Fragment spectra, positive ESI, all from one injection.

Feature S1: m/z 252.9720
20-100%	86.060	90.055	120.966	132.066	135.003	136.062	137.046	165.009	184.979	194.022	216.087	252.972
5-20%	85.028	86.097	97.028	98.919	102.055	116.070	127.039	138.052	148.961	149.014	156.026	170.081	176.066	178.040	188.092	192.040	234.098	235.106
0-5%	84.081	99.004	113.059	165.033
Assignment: Tentative composition C6H7KNaO7+. This ion alone may not settle the call. Much of the strong signal is not assigned to this ion. tR 0.4 min.

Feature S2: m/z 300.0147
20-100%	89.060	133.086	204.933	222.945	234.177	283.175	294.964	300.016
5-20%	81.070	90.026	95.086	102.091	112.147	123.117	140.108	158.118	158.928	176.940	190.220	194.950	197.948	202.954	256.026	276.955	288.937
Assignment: Mass differences fit CO2 to 256.026. Low-mass fragments fit 95.086 C7H11+, 89.060 C4H9O2+, 81.070 C6H9+. Commonly read as 89.060 (polyethylene glycol unit), though other structures fit. No confident formula. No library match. tR 2.1 min.

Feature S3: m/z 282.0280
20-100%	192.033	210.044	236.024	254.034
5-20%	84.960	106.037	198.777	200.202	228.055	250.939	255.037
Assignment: Likely calcium adduct ion: CaC10H12NO6+. Confidence 0.67. tR 1.5 min.

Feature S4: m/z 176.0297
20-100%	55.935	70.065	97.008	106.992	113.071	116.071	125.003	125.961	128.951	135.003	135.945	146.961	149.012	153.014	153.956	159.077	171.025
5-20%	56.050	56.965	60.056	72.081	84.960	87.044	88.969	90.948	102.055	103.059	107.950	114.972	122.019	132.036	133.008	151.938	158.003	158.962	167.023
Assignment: No confident formula. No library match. tR 0.6 min.

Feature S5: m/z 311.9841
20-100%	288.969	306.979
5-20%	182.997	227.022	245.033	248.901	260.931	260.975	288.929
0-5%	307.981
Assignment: Reads as inorganic or metal-containing ion. Confidence 0.80. tR 0.8 min.

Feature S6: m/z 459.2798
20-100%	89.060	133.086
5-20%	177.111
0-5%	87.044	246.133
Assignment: Peaks explained: 177.111 C8H17O4+, 133.086 C6H13O3+, 89.060 C4H9O2+, 87.044 C4H7O2+. [M+H]+ of C20H42O11, probably decaethylene glycol, OCCOCCOCCOCCOCCOCCOCCOCCOCCOCCO. Confidence 0.90. tR 2.8 min.
Candidates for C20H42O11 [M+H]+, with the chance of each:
- decaethylene glycol, OCCOCCOCCOCCOCCOCCOCCOCCOCCOCCO, p=0.90
- other, p=0.10

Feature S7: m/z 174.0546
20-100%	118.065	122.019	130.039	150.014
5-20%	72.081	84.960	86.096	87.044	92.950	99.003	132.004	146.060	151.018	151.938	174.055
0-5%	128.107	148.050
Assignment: Mass differences fit CO to 146.060. Tentative composition C10H8NO2+. This spectrum alone may not be enough to confirm it. Much of the strong signal is not assigned to this ion. tR 3.0 min.

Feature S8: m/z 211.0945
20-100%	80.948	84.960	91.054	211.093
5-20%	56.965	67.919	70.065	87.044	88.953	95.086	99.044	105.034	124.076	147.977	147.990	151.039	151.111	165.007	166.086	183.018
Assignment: Low-mass fragments fit 166.086 C9H12NO2+, 99.044 C5H7O2+, 95.086 C7H11+, 87.044 C4H7O2+, 70.065 C4H8N+. Commonly read as 70.065 (proline immonium), though other structures fit. No confident formula. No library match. tR 3.0 min.
